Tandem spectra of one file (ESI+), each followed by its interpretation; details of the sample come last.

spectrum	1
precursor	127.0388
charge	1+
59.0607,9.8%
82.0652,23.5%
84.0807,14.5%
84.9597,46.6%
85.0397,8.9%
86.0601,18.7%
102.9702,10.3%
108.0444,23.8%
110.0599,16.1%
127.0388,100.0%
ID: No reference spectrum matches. No confident formula. Low-mass fragments fit 85.0397 C3H5N2O+. Retention time: 6.2 min.

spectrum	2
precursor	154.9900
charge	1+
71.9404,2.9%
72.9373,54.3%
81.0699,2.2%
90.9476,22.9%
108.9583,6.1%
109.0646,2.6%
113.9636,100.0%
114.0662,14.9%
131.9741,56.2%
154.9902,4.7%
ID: Reads as inorganic or metal-containing ion. Confidence 0.80. Retention time: 6.2 min.

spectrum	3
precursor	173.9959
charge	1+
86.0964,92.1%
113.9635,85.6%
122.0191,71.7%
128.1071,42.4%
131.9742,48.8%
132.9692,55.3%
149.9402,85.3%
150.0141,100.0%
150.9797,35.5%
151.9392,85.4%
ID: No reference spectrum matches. No confident formula. Retention time: 6.1 min.

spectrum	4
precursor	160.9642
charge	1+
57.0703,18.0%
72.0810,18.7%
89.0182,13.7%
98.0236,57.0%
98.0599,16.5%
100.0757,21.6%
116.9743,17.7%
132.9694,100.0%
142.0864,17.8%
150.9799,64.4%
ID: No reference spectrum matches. No confident formula. Mass differences fit CO to 132.9694, CO2 to 116.9743. Retention time: 6.1 min.

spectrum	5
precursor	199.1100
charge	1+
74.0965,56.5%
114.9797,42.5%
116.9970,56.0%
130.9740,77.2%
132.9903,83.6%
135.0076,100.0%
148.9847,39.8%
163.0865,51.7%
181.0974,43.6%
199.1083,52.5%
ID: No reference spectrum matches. No confident formula. Low-mass fragments fit 74.0965 C4H12N+. Retention time: 6.1 min.

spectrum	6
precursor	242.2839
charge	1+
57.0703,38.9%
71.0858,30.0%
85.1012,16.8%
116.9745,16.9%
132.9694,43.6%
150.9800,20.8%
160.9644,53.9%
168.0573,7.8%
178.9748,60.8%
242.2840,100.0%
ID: Composition C16H36N+; not identified further. Much of the strong signal is not assigned to this ion. Retention time: 6.3 min.

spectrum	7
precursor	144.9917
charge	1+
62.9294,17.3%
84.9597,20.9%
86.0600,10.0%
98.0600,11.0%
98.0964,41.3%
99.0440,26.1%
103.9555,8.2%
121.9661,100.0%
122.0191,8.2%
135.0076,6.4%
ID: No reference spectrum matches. No confident formula. Retention time: 6.3 min.

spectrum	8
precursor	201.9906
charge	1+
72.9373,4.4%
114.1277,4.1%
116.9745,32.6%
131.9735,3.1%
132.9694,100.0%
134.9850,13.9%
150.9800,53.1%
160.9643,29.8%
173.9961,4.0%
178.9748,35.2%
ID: Reads as inorganic or metal-containing ion. Confidence 0.80. Retention time: 6.1 min.

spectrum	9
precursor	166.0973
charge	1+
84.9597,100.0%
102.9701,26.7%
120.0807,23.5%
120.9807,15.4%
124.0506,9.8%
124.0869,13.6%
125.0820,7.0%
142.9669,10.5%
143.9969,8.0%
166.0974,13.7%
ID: Best ion formula, uncertain: C8H12N3O+. This scan alone may not settle the call. Much of the strong signal is not assigned to this ion. Retention time: 6.4 min.

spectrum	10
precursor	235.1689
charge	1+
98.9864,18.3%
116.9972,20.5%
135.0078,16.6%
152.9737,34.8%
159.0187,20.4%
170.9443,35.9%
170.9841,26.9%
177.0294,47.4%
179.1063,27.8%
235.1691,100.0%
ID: Best ion formula, uncertain: C15H23O2+. Much of the strong signal is not assigned to this ion. Retention time: 6.2 min.

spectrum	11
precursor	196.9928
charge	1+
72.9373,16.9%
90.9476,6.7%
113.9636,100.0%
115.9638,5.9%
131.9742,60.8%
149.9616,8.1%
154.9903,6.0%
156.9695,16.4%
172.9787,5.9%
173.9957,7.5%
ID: Reads as inorganic or metal-containing ion. Confidence 0.80. Retention time: 6.3 min.

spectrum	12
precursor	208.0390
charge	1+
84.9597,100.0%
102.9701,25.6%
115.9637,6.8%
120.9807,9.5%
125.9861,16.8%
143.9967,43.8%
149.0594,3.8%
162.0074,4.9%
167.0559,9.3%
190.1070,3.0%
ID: Likely calcium adduct ion: CaC7H10N3O2+. Confidence 0.80. Retention time: 6.1 min.

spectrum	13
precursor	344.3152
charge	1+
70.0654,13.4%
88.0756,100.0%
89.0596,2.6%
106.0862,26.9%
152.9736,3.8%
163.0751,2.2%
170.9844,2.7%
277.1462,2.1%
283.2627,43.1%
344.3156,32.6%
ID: [M+H]+ of C20H41NO3; a weak lead is N,N-bis(2-hydroxyethyl)hexadecanamide, CCCCCCCCCCCCCCCC(=O)N(CCO)CCO or something close to it. Confidence 0.65. Retention time: 6.3 min.
Annotated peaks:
70.0654: C4H8N+
88.0756: C4H10NO+
106.0862: C4H12NO2+
283.2627: C18H35O2+ (loss of C2H7NO)
344.3156: C20H42NO3+ (precursor)
Ranked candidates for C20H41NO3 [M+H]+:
N,N-bis(2-hydroxyethyl)hexadecanamide, CCCCCCCCCCCCCCCC(=O)N(CCO)CCO 0.65
2-(2-hydroxyethylamino)ethyl hexadecanoate, CCCCCCCCCCCCCCCC(=O)OCCNCCO (in silico) 0.04
something else 0.31

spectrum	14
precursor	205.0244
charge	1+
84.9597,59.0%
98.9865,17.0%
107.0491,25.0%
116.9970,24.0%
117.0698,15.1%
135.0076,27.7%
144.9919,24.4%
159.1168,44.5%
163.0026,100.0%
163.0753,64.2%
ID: Likely calcium adduct ion: CaC3H9N4O4+. Confidence 0.82. Retention time: 6.1 min.

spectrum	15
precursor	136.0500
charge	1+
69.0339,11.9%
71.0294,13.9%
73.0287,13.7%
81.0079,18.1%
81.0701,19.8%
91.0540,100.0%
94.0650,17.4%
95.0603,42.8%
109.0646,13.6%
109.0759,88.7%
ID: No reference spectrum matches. No confident formula. Low-mass fragments fit 91.0540 C7H7+, 81.0701 C6H9+, 73.0287 C3H5O2+, 69.0339 C4H5O+. Retention time: 6.4 min.

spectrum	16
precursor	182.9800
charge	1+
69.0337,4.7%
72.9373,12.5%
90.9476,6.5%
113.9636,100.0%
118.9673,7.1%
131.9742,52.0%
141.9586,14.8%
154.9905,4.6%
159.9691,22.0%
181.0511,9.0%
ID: Reads as inorganic or metal-containing ion. Confidence 0.80. Retention time: 6.2 min.

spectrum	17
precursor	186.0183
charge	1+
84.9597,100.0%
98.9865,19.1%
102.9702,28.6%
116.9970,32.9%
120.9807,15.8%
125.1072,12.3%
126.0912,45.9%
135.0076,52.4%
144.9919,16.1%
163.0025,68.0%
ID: Reads as inorganic or metal-containing ion. This scan alone may not settle the call. Confidence 0.78. Retention time: 6.3 min.

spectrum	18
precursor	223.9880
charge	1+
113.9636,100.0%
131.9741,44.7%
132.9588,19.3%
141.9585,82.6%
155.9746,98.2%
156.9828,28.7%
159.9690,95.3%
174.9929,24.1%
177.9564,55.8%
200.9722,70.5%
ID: Reads as inorganic or metal-containing ion. Confidence 0.80. Retention time: 6.3 min.

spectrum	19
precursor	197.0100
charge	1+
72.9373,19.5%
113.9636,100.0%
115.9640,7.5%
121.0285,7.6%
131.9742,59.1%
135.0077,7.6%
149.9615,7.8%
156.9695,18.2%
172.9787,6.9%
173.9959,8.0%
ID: Reads as inorganic or metal-containing ion. Confidence 0.80. Retention time: 6.3 min.

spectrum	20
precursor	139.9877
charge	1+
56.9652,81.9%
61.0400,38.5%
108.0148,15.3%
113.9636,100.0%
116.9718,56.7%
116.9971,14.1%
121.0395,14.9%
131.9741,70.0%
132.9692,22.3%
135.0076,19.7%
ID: Reads as inorganic or metal-containing ion. This scan alone may not settle the call. Confidence 0.78. Retention time: 6.2 min.

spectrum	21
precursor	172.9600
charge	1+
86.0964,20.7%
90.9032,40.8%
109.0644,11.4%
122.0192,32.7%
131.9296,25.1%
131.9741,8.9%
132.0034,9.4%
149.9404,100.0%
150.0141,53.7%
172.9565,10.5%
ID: Reads as inorganic or metal-containing ion. This scan alone may not settle the call. Confidence 0.78. Retention time: 6.4 min.

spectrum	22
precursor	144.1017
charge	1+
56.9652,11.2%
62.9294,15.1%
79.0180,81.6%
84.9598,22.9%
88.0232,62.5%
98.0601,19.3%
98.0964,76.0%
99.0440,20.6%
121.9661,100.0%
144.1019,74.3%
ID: Composition C7H14NO2+; not identified further. Retention time: 6.2 min.

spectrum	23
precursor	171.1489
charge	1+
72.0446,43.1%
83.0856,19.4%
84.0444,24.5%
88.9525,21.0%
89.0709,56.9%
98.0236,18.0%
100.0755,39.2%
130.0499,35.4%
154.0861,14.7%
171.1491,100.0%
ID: [M+H]+ of C9H18N2O; a weak lead is 3-Cyclohexyl-1,1-dimethylurea, CN(C)C(=O)NC1CCCCC1 or something close to it. Confidence 0.54. Retention time: 6.4 min.
Annotated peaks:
72.0446: C3H6NO+ (loss of C6H13N)
83.0856: C6H11+ (loss of C3H8N2O)
84.0444: C4H6NO+ (loss of C5H13N)
89.0709: C3H9N2O+ (loss of C6H10)
100.0755: C5H10NO+ (loss of C4H9N)
171.1491: C9H19N2O+ (precursor)
Ranked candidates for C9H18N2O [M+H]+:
3-Cyclohexyl-1,1-dimethylurea, CN(C)C(=O)NC1CCCCC1 0.43
something else 0.57

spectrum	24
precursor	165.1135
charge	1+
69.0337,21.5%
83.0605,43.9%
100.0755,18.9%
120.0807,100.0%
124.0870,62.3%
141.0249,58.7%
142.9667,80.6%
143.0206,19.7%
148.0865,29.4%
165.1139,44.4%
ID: Composition C8H13N4+; not identified further. Retention time: 6.1 min.

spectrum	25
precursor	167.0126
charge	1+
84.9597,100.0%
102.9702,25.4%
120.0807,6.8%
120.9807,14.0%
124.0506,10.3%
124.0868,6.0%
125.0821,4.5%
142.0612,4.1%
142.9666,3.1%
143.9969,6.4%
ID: Reads as inorganic or metal-containing ion. This scan alone may not settle the call. Confidence 0.78. Retention time: 6.3 min.

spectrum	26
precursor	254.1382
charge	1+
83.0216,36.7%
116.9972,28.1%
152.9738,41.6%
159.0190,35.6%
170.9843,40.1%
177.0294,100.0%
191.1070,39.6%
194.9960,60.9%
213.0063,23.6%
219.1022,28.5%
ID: Likely calcium adduct ion: CaC7H24N3O4+. Confidence 0.56. Retention time: 6.4 min.

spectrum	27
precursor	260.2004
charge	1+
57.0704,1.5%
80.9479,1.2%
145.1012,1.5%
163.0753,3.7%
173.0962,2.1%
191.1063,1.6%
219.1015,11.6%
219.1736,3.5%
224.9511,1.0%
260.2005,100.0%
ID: Best ion formula, uncertain: C17H26NO+. This ion alone may not settle the call. Retention time: 6.4 min.

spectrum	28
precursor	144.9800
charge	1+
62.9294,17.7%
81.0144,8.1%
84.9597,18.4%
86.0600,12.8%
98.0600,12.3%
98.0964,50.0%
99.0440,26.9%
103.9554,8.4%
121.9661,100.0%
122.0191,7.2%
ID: Reads as inorganic or metal-containing ion. This scan alone may not settle the call. Confidence 0.78. Retention time: 6.3 min.

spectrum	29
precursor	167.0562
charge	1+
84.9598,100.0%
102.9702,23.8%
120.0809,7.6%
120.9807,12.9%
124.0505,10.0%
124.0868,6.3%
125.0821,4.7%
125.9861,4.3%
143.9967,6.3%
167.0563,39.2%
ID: C6H7N4O2+; most likely C6H6N4O2 as [M+H]+. No structure assigned. Much of the strong signal is not assigned to this ion. Retention time: 6.4 min.

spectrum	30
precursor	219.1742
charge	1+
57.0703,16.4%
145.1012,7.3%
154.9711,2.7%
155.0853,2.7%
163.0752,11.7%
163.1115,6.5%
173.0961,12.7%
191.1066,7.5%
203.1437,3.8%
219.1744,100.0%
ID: Composition C15H23O+; not identified further. This scan alone may not settle the call. Retention time: 6.4 min.

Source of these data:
Source: Homo sapiens
Instrument: Q Exactive
Preparation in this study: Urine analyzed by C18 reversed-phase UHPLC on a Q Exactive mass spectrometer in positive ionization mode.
Run details: material: urine; method: C18 RP-UHPLC positive mode, Q Exactive; clinical group: healthy
Data set: SEED Grants - - Urine
